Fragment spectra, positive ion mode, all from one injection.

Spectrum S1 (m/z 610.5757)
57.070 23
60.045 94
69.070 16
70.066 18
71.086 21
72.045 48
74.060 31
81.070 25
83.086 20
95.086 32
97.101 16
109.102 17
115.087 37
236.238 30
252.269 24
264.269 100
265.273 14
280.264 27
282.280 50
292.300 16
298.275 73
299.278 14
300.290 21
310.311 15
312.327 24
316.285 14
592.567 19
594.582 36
A weak lead: Cer 38:1;O3, C38H75NO4, [M+H]+. Retention 449 s.
Annotated peaks: 592.567 C38H74NO3+; 316.285 C18H38NO3+; 312.327 C20H42NO+; 310.311 C20H40NO+; 300.290 C18H38NO2+; 298.275 C18H36NO2+; 292.300 C20H38N+; 282.280 C18H36NO+; 280.264 C18H34NO+; 264.269 C18H34N+; 252.269 C17H34N+; 236.238 C16H30N+; 109.102 C8H13+; 97.101 C7H13+; 95.086 C7H11+; 83.086 C6H11+; 81.070 C6H9+; 74.060 C3H8NO+; 72.045 C3H6NO+; 71.086 C5H11+; 70.066 C4H8N+; 69.070 C5H9+; 60.045 C2H6NO+; 57.070 C4H9+

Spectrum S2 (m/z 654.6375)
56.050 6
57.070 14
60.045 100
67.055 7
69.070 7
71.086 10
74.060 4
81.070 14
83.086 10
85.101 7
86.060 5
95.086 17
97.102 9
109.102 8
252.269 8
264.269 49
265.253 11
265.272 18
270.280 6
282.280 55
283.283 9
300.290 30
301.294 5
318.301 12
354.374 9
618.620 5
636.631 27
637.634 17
A weak lead: Cer 41:0;O3, C41H83NO4, [M+H]+. Retention 451 s.
Annotated peaks: 636.631 C41H82NO3+; 618.620 C41H80NO2+; 354.374 C23H48NO+; 318.301 C18H40NO3+; 300.290 C18H38NO2+; 282.280 C18H36NO+; 270.280 C17H36NO+; 265.253 C18H33O+; 264.269 C18H34N+; 252.269 C17H34N+; 109.102 C8H13+; 97.102 C7H13+; 95.086 C7H11+; 86.060 C4H8NO+; 85.101 C6H13+; 83.086 C6H11+; 81.070 C6H9+; 74.060 C3H8NO+; 71.086 C5H11+; 69.070 C5H9+; 67.055 C5H7+; 60.045 C2H6NO+; 57.070 C4H9+; 56.050 C3H6N+

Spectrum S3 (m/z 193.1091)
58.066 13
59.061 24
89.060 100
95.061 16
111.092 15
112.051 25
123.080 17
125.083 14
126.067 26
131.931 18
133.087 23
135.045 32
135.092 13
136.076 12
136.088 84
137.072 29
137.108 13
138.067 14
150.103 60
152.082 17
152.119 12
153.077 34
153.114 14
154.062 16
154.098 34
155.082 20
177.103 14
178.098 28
Precursor loses HNCO to 150.103. Small ions: 153.114 C7H13N4+, 153.077 C6H9N4O+, 152.082 C7H10N3O+, 150.103 C8H12N3+, 137.108 C8H13N2+, 137.072 C7H9N2O+, 136.076 C8H10NO+, 135.092 C8H11N2+, 133.087 C6H13O3+, 126.067 C5H8N3O+, 125.083 C5H9N4+, 112.051 C4H6N3O+, 111.092 C6H11N2+, 95.061 C5H7N2+, 89.060 C4H9O2+, 59.061 C2H7N2+, 58.066 C3H8N+. Possible markers: 133.087 (polyethylene glycol unit), 89.060 (polyethylene glycol unit). No confident formula. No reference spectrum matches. Retention 451 s.

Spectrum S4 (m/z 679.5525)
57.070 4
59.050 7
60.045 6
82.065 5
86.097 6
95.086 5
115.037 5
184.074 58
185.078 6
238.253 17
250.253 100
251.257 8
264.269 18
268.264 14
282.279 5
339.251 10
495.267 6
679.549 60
Small ions: 86.097 C5H12N+, 82.065 C5H8N+, 60.045 C2H6NO+, 59.050 C3H7O+. No confident formula. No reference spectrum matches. Retention 453 s.

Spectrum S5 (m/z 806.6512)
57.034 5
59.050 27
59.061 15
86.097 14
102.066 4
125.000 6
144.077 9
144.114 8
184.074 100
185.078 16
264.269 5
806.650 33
Small ions: 144.114 C6H14N3O+, 144.077 C5H10N3O2+, 86.097 C5H12N+, 59.061 C2H7N2+, 59.050 C3H7O+. No confident formula. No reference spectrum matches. Retention 459 s.

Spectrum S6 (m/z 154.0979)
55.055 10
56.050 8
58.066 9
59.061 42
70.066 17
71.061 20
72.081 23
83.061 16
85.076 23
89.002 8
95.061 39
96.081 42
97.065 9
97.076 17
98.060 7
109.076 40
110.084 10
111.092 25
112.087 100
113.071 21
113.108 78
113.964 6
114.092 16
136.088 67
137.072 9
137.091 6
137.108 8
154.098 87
Ion C7H12N3O+, likely [M+H]+ of C7H11N3O; structure open. Retention 462 s.
Possible structures for C7H11N3O [M+H]+ (probability): 0.17 N-Acetylhistamine, CC(=O)NCCc1c[nH]cn1; 0.83 not listed
Annotated peaks: 154.098 C7H12N3O+ (precursor); 137.072 C7H9N2O+; 136.088 C7H10N3+; 114.092 C6H12NO+; 113.071 C5H9N2O+; 112.087 C5H10N3+; 111.092 C6H11N2+; 109.076 C6H9N2+; 98.060 C5H8NO+; 97.076 C5H9N2+; 96.081 C6H10N+; 95.061 C5H7N2+; 85.076 C4H9N2+; 83.061 C4H7N2+; 72.081 C4H10N+; 71.061 C3H7N2+; 70.066 C4H8N+; 59.061 C2H7N2+; 58.066 C3H8N+; 56.050 C3H6N+; 55.055 C4H7+

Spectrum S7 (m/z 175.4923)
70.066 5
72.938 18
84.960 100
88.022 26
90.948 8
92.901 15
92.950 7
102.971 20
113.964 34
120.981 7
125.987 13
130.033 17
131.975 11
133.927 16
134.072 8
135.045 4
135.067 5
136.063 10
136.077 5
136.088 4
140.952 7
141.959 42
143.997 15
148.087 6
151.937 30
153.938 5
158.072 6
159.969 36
Reads as inorganic or metal-containing ion. Retention 466 s.

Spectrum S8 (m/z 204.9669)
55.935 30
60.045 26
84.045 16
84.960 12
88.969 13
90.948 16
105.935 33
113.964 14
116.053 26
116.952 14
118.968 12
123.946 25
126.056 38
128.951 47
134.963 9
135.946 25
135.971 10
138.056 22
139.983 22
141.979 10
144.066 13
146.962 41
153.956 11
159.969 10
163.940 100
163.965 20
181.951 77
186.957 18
Reads as inorganic or metal-containing ion. Retention 498 s.

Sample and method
Sample origin: Mus musculus
MS platform: Q-Exactive
Study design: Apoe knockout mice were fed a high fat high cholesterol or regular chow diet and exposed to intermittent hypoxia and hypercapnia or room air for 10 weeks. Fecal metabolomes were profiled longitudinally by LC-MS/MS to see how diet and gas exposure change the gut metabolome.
Genotype: Apoe knockout
Material: feces
Study: ApoEKO IHC mousegut
